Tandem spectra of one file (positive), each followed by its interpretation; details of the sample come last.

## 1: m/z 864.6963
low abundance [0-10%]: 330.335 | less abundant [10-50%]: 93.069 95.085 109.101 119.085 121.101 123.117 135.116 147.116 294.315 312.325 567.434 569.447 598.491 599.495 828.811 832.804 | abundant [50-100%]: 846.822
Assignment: By mass alone: 147.116 C11H15+, 135.116 C10H15+, 123.117 C9H15+, 121.101 C9H13+, 119.085 C9H11+, 109.101 C8H13+, 95.085 C7H11+, 93.069 C7H9+. No confident formula. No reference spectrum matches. Elutes at 1526 s.

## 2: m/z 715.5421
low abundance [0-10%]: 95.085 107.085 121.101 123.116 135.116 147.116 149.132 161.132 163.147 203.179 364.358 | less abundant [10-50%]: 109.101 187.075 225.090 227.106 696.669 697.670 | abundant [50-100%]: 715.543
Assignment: Best ion formula, uncertain: C51H71O2+. Estimated probability 0.58. Elutes at 1530 s.
Annotated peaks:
715.543 C51H71O2+ (precursor)
227.106 C15H15O2+
225.090 C15H13O2+
203.179 C15H23+
187.075 C12H11O2+
163.147 C12H19+
161.132 C12H17+
149.132 C11H17+
147.116 C11H15+
135.116 C10H15+
123.116 C9H15+
121.101 C9H13+
109.101 C8H13+
107.085 C8H11+
95.085 C7H11+

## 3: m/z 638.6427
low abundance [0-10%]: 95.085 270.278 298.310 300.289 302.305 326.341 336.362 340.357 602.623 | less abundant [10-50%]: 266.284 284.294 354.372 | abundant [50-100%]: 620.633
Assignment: Likely the lipid Cer 41:0;O2 (C41H83NO3, [M+H]+). Estimated probability 0.80. Elutes at 1530 s.
Annotated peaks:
620.633 C41H82NO2+ (H2O lost)
602.623 C41H80NO+ (2 H2O lost)
354.372 C23H48NO+
284.294 C18H38NO+
270.278 C17H36NO+
266.284 C18H36N+

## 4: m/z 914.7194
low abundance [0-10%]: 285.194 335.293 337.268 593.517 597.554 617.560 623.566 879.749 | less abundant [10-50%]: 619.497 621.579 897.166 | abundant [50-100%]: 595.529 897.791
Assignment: Best ion formula, uncertain: C59H96NO6+. Elutes at 1533 s.

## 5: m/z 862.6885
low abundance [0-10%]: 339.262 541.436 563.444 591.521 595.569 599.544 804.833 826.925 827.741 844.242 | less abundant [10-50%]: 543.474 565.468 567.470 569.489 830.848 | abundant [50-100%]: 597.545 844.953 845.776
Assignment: Best ion formula, uncertain: C55H92NO6+. Some main peaks are unassigned, so the spectrum may be mixed. Elutes at 1534 s.

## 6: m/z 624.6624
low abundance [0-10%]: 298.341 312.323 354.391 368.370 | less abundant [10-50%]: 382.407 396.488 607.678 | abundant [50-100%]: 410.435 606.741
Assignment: Best ion formula, uncertain: C41H86NO2+. Elutes at 1536 s.

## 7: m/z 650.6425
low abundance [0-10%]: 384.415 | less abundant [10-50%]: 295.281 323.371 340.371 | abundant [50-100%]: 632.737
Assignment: Best ion formula, uncertain: C42H84NO3+. This scan alone may not settle the call. Some main peaks are unassigned, so the spectrum may be mixed. Elutes at 1536 s.

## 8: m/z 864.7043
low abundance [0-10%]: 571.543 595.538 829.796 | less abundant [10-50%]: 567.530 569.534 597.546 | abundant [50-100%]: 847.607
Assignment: The ion is C55H94NO6+. This scan alone may not settle the call. Some main peaks are unassigned, so the spectrum may be mixed. Elutes at 1540 s.

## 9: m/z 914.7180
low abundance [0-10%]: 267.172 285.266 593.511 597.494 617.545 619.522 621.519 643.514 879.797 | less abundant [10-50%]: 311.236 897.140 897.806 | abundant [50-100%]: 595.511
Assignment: The ion is C59H96NO6+. Class: Glycerolipids. This scan alone may not settle the call. Estimated probability 0.98. Elutes at 1545 s.
Annotated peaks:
619.522 C46H67+
595.511 C43H65N+•
593.511 C37H69O5+
311.236 C22H31O+

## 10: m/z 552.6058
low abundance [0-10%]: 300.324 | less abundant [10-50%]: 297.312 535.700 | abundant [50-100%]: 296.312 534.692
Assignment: Best ion formula, uncertain: C37H78NO+. Elutes at 1547 s.

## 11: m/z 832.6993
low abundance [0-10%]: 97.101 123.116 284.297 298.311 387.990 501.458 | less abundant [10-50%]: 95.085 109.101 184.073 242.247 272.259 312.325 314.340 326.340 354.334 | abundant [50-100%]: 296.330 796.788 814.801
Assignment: By mass alone: 123.116 C9H15+, 109.101 C8H13+, 97.101 C7H13+, 95.085 C7H11+. No confident formula. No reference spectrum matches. Elutes at 1547 s.

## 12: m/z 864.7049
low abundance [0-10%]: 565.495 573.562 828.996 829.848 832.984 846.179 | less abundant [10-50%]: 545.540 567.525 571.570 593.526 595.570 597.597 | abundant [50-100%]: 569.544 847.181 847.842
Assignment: Best ion formula, uncertain: C55H94NO6+. Some main peaks are unassigned, so the spectrum may be mixed. Elutes at 1549 s.

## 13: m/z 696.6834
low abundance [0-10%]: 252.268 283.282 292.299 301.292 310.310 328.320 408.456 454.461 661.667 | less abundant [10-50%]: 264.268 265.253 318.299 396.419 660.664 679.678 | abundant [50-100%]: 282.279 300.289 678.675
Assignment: A weak lead: Cer 44:0;O3, C44H89NO4, [M+H]+. Estimated probability 0.65. Elutes at 1551 s.
Annotated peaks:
678.675 C44H88NO3+ (H2O lost)
660.664 C44H86NO2+ (2 H2O lost)
454.461 C29H60NO2+
408.456 C28H58N+
396.419 C26H54NO+
328.320 C20H42NO2+
318.299 C18H40NO3+
310.310 C20H40NO+
300.289 C18H38NO2+
292.299 C20H38N+
282.279 C18H36NO+
265.253 C18H33O+
264.268 C18H34N+
252.268 C17H34N+

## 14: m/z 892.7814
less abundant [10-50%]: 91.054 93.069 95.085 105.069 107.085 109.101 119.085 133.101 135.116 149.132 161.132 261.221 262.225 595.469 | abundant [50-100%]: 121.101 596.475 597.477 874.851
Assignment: By mass alone: 161.132 C12H17+, 149.132 C11H17+, 135.116 C10H15+, 133.101 C10H13+, 121.101 C9H13+, 119.085 C9H11+, 109.101 C8H13+, 107.085 C8H11+, 105.069 C8H9+, 95.085 C7H11+, 93.069 C7H9+, 91.054 C7H7+. Possible markers: 91.054 (benzyl or tropylium). No confident formula. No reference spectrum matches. Elutes at 1551 s.

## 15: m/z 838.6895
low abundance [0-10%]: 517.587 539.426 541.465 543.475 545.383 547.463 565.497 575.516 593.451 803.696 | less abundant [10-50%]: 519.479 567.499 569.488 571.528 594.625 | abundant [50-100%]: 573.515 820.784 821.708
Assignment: Best ion formula, uncertain: C53H92NO6+. Elutes at 1553 s.

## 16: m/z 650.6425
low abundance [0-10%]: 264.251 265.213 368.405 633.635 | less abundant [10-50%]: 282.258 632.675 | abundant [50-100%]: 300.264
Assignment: Best ion formula, uncertain: C42H84NO3+. Estimated probability 0.68. Elutes at 1555 s.

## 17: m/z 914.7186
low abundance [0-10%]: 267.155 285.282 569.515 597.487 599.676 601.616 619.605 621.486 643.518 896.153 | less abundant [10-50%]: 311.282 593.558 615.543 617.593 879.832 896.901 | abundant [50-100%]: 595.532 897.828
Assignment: Best ion formula, uncertain: C59H96NO6+. Estimated probability 0.58. Elutes at 1555 s.
Annotated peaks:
621.486 C41H65O4+
597.487 C39H65O4+
595.532 C40H69NO2+•

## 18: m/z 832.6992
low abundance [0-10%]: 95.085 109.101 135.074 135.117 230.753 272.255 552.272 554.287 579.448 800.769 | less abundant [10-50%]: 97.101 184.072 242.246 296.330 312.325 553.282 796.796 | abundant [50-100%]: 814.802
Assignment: By mass alone: 135.117 C10H15+, 109.101 C8H13+, 97.101 C7H13+, 95.085 C7H11+. No confident formula. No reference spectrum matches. Elutes at 1557 s.

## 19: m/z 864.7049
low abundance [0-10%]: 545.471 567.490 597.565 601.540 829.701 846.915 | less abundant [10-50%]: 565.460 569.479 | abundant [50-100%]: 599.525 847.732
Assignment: Best ion formula, uncertain: C55H94NO6+. This scan alone may not settle the call. Estimated probability 0.85. Elutes at 1558 s.
Annotated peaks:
601.540 C36H73O6+
569.479 C37H63NO3+•
565.460 C38H61O3+
545.471 C39H61O+

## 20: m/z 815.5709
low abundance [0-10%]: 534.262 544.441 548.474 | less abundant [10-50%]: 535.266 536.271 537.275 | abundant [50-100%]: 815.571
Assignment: Best ion formula, uncertain: C53H73N4O3+. The selected precursor is its M+2 isotope peak. Elutes at 1559 s.

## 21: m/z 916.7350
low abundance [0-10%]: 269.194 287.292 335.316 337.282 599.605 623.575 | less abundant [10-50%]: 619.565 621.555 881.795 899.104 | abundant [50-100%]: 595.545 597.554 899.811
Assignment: Best ion formula, uncertain: C59H98NO6+. Elutes at 1562 s.

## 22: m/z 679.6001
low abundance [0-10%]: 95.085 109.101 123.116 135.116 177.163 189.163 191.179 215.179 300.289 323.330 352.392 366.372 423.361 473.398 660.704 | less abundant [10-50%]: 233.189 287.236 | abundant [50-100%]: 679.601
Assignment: [M+H]+ of C46H78O3; a weak lead is CCCCCCCCCCCCCCCC(=O)OC1CCC2(C)C(CCC3(C)C2C(=O)C=C2C4C(C)C(C)CCC4(C)CCC23C)C1(C)C or something close to it. Estimated probability 0.51. Elutes at 1562 s.
Annotated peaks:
679.601 C46H79O3+ (precursor)
473.398 C31H53O3+
423.361 C30H47O+
323.330 C22H43O+
287.236 C20H31O+
233.189 C16H25O+
215.179 C16H23+
191.179 C14H23+
189.163 C14H21+
177.163 C13H21+
135.116 C10H15+
123.116 C9H15+
109.101 C8H13+
95.085 C7H11+

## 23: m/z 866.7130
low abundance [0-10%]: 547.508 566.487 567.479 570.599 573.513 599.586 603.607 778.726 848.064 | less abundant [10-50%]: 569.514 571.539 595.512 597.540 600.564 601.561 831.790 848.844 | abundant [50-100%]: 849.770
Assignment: Best ion formula, uncertain: C55H94NO6+. The selected precursor is its M+2 isotope peak. Elutes at 1565 s.

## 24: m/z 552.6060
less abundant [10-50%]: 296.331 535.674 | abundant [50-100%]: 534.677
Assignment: Best ion formula, uncertain: C37H78NO+. This scan alone may not settle the call. Elutes at 1566 s.

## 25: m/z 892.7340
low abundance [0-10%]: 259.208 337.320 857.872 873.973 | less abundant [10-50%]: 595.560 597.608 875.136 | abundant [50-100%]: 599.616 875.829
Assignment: Best ion formula, uncertain: C57H98NO6+. Some main peaks are unassigned, so the spectrum may be mixed. Elutes at 1568 s.

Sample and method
Source given for the study: soil microbial community
MS platform: LTQ Orbitrap Velos Pro
Treatment: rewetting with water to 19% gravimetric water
Material: arid grassland soil
Time: 20 min after wet-up
Method: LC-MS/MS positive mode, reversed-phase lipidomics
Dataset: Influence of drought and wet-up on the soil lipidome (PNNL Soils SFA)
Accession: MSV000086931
